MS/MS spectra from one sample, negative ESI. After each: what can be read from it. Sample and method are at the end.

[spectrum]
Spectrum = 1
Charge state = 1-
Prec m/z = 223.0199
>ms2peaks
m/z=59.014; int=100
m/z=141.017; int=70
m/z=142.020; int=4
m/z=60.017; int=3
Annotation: Probably not a sample metabolite as such: salt cluster ion, C6H9O6Na2-. tR 51 s. Energy setting: 30.

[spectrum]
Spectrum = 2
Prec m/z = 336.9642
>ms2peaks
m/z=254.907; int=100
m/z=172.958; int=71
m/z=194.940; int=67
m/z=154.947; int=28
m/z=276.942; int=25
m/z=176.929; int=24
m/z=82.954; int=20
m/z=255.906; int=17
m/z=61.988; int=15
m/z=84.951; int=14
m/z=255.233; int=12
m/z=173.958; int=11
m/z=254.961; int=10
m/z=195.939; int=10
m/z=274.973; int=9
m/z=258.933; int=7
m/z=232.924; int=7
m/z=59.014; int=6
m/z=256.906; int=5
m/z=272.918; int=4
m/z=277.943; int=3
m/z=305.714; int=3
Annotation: Likely inorganic or metal-containing ion. tR 50 s. Energy setting: 30.

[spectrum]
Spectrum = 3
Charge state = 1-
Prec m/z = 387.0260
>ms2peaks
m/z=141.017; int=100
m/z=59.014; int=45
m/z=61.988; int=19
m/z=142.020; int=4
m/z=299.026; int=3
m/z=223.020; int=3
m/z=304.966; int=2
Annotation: Probably not a sample metabolite as such: salt cluster ion, C10H15O10Na4-. tR 50 s. Energy setting: 30.

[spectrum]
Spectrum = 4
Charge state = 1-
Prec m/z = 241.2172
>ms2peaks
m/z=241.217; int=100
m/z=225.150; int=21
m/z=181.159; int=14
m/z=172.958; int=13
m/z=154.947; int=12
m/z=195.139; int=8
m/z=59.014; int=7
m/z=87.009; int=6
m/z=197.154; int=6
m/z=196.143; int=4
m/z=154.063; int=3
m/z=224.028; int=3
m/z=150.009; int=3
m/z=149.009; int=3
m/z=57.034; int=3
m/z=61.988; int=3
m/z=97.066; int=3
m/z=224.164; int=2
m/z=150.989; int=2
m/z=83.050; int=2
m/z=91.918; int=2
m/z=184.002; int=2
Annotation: Best ion formula, uncertain: C15H29O2-. tR 53 s. Energy setting: 30.

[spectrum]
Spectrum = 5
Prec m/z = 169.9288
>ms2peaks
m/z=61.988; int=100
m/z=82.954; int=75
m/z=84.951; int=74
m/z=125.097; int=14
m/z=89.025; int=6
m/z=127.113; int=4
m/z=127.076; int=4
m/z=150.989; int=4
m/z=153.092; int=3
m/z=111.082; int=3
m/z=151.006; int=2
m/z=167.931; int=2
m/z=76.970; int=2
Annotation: Formula: undetermined. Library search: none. tR 49 s. Energy setting: 30.

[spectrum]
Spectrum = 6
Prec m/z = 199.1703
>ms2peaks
m/z=59.014; int=100; ion=C2H3O2-
m/z=199.170; int=83; ion=C12H23O2- precursor
m/z=103.977; int=22
m/z=112.986; int=10
m/z=61.988; int=9
m/z=125.097; int=8; ion=C8H13O- (loss of C4H10O)
m/z=118.942; int=7
m/z=155.108; int=6; ion=C9H15O2- (loss of C3H8)
m/z=68.996; int=4
m/z=60.017; int=3
m/z=111.081; int=3
m/z=87.009; int=3
m/z=116.972; int=3
m/z=157.036; int=3
m/z=71.050; int=2
m/z=155.144; int=2
Annotation: Ion C12H23O2-, likely [M-H]- of C12H24O2; structure open. tR 52 s. Energy setting: 30.

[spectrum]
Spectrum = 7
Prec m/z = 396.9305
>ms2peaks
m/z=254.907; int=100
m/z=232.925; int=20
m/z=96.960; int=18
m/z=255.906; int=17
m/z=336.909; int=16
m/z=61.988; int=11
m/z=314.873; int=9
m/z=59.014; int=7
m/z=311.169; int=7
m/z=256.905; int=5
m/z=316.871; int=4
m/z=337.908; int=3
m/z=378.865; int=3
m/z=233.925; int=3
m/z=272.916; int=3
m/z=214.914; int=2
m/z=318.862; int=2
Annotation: Likely inorganic or metal-containing ion. tR 50 s. Energy setting: 30.

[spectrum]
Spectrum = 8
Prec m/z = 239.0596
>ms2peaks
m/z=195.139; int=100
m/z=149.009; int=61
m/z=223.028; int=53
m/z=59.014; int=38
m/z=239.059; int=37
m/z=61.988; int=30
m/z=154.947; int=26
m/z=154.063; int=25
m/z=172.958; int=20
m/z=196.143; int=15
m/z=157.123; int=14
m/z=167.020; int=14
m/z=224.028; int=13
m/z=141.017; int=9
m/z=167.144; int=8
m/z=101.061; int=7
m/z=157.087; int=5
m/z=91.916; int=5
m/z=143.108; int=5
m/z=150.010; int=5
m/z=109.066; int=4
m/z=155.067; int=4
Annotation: Best ion formula, uncertain: C11H12ClN2O2-. Another ion of the same compound would help confirm this. Some main peaks are unassigned, so the spectrum may be mixed. tR 53 s. Energy setting: 30.

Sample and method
Species: Homo sapiens
Mass spectrometer: Thermo Q Exactive Orbitrap
Material: blood serum
Clinical group: healthy control
Treatment: placebo
Sample: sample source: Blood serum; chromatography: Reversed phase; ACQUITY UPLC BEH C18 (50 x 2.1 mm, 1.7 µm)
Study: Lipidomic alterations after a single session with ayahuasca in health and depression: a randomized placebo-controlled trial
